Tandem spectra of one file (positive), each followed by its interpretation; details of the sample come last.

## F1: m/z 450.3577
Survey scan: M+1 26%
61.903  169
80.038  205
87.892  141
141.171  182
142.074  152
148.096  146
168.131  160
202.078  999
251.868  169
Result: Tentative composition C27H48NO4+. Some main peaks are unassigned, so the spectrum may be mixed. Elutes at 1662 s. Energy setting: 23.

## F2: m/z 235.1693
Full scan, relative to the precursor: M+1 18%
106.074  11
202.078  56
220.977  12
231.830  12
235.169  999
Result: Tentative composition C15H23O2+. Elutes at 1671 s. Energy setting: 23.

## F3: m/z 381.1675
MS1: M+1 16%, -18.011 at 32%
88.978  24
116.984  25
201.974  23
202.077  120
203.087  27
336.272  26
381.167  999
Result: Tentative composition C21H26NaO5+. Another ion of the same compound would help confirm this. Elutes at 1670 s. Energy setting: 23.

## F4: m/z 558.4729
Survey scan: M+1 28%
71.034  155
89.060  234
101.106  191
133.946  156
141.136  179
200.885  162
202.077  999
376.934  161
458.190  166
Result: Tentative composition C32H64NO6+. This scan alone may not settle the call. Elutes at 1666 s. Energy setting: 23.

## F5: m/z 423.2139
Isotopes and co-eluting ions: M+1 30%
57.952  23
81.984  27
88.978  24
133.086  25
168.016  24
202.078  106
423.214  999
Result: Tentative composition C24H32NaO5+. Another ion of the same compound would help confirm this. (p = 0.71). Elutes at 1662 s. Energy setting: 23.

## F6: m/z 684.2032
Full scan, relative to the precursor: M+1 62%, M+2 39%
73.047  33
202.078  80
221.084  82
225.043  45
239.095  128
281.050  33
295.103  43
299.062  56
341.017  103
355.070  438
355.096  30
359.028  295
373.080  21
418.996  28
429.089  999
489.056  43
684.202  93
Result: Reads as siloxane background ion. (p = 0.95). Elutes at 1665 s. Energy setting: 23.

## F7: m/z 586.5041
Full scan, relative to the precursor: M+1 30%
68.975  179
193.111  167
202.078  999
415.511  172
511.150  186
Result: Tentative composition C34H68NO6+. This scan alone may not settle the call. Elutes at 1663 s. Energy setting: 23.

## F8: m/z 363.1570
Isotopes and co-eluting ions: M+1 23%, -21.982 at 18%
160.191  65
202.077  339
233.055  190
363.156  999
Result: Tentative composition C21H24NaO4+. Another ion of the same compound would help confirm this. Elutes at 1664 s. Energy setting: 23.

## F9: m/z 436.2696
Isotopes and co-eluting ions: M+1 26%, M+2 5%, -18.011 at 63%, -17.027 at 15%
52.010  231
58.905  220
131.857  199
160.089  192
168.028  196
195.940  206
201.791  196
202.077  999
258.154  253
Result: Tentative composition C24H38NO6+. This scan alone may not settle the call. Elutes at 1664 s. Energy setting: 23.

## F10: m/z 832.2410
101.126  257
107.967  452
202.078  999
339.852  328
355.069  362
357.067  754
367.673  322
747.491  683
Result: Reads as siloxane background ion. This scan alone may not settle the call. (p = 0.93). Elutes at 1668 s. Energy setting: 23.

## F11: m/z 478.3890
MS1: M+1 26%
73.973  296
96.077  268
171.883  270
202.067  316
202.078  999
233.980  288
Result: Tentative composition C29H52NO4+. Elutes at 1667 s. Energy setting: 23.

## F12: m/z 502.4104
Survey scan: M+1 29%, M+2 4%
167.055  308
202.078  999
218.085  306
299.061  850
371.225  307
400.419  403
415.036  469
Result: Reads as siloxane background ion. (p = 0.95). Elutes at 1670 s. Energy setting: 23.

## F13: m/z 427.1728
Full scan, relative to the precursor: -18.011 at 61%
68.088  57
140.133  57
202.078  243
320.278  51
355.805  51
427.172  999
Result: Tentative composition C22H28NaO7+. Another ion of the same compound would help confirm this. (p = 0.63). Elutes at 1666 s. Energy setting: 23.

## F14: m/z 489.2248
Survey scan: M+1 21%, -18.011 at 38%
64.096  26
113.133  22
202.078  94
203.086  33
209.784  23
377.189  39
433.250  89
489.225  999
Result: Formula: undetermined. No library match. Elutes at 1664 s. Energy setting: 23.

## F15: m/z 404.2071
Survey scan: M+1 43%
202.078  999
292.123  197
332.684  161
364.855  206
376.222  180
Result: Tentative composition C22H30NO6+. This scan alone may not settle the call. (p = 0.73). Elutes at 1668 s. Energy setting: 23.
Ranked candidates for C22H26O6 [M+NH4]+: Tofogliflozin, CCc1ccc(Cc2ccc3c(c2)C2(OC3)OC(CO)C(O)C(O)C2O)cc1: 0.30 | something else: 0.70

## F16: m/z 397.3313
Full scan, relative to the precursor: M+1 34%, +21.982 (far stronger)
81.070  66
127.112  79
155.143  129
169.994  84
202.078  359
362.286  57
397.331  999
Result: Tentative composition C24H45O4+. Elutes at 1669 s. Energy setting: 23.

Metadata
Organism: Homo sapiens
Acquired on: Thermo Orbitrap Exploris 240
Sample metadata: strain: HFF-hTERT fibroblasts; time: 24 hours post infection; material: cultured fibroblast cells; treatment: HCMV infection (TB40/E-GFP); chromatography: Reversed phase; Phenomenex Kinetex C18 (100 x 2.1mm,2.6um)
Data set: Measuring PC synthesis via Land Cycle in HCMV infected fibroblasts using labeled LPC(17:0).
